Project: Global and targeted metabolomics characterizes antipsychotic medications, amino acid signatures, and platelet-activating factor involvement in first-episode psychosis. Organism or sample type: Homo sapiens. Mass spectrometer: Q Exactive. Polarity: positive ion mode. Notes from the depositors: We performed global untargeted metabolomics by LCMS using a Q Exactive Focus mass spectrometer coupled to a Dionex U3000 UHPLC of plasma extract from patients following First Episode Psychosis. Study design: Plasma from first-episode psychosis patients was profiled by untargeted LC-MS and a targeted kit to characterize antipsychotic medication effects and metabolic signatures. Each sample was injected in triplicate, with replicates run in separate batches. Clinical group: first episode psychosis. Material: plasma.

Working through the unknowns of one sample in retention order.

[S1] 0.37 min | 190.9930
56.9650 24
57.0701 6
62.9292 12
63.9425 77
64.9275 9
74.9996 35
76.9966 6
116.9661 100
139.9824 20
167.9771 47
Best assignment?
Likely inorganic or metal-containing ion. Confidence 0.65.

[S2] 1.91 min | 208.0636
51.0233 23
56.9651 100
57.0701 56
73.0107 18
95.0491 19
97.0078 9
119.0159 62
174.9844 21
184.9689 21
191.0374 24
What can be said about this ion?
Composition C7H14NO4S+; not identified further. Confidence 0.93.
Ranked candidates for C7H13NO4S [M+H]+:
- Isobuteine, CC(CSCC(N)C(=O)O)C(=O)O 21%
- not listed 79%
Peak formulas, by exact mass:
- 191.0374: C7H11O4S+ (loss of NH3)
- 119.0159: C4H7O2S+ (loss of C3H7NO2)
- 95.0491: C6H7O+ (loss of CH7NO3S)
- 73.0107: C3H5S+ (loss of C4H9NO4)
- 57.0701: C4H9+ (loss of C3H5NO4S)
- 51.0233: C4H3+ (loss of C3H11NO4S)

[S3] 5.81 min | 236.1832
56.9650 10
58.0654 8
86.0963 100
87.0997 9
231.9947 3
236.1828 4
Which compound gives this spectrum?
C14H23N2O+; most likely C14H22N2O as [M+H]+. No structure assigned. What was isolated is the M+1 isotope of that ion. Confidence 0.91.

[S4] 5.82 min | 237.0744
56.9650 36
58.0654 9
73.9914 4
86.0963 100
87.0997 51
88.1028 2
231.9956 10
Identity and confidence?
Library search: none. No confident formula. Small ions: 86.0963 C5H12N+, 58.0654 C3H8N+.

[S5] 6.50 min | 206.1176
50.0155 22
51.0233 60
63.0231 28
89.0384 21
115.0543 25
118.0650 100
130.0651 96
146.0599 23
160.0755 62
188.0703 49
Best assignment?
Tentative composition C12H16NO2+. Confidence 0.53.
Peak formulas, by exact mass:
- 160.0755: C10H10NO+ (loss of C2H6O)
- 146.0599: C9H8NO+ (loss of C3H8O)
- 130.0651: C9H8N+ (loss of C3H8O2)
- 118.0650: C8H8N+ (loss of C4H8O2)
- 115.0543: C9H7+ (loss of C3H9NO2)
- 89.0384: C7H5+ (loss of C5H11NO2)
- 63.0231: C5H3+ (loss of C7H13NO2)
- 51.0233: C4H3+ (loss of C8H13NO2)
- 50.0155: C4H2+•

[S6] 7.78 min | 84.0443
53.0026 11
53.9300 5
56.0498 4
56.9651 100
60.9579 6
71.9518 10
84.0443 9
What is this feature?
Composition C4H6NO+; not identified further. May be an in-source fragment. Much of the strong signal is not assigned to this ion.

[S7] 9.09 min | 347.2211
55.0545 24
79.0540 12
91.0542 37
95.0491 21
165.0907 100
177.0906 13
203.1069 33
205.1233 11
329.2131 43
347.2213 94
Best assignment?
C21H31O4+; most likely C21H30O4 as [M+H]+. No structure assigned. Confidence 0.86.
Ranked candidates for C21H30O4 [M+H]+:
- Cc1c(C)c2c(c(C)c1O)C=CC(C)(CCCC(C)CCC(=O)O)O2 (in silico) 11%
- CC(=O)Oc1c(C)c(C)c2c(c1C)CCC(C)(CCCC1(C)CO1)O2 7%
- CCOC(=O)C(C)=CCCC1(C)CCc2c(C)c(O)c(C)c(C)c2O1 6%
- not listed 76%
Peak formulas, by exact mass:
- 347.2213: precursor
- 203.1069: C13H15O2+ (loss of C8H16O2)
- 177.0906: C11H13O2+ (loss of C10H18O2)
- 165.0907: C10H13O2+ (loss of C11H18O2)
- 95.0491: C6H7O+
- 91.0542: C7H7+
- 79.0540: C6H7+
- 55.0545: C4H7+

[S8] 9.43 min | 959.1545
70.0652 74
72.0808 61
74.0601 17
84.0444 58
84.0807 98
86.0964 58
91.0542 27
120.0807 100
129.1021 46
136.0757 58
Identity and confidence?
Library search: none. No confident formula. Small ions: 136.0757 C8H10NO+, 129.1021 C6H13N2O+, 120.0807 C8H10N+, 91.0542 C7H7+, 86.0964 C5H12N+, 84.0807 C5H10N+, 84.0444 C4H6NO+, 74.0601 C3H8NO+, 72.0808 C4H10N+, 70.0652 C4H8N+.
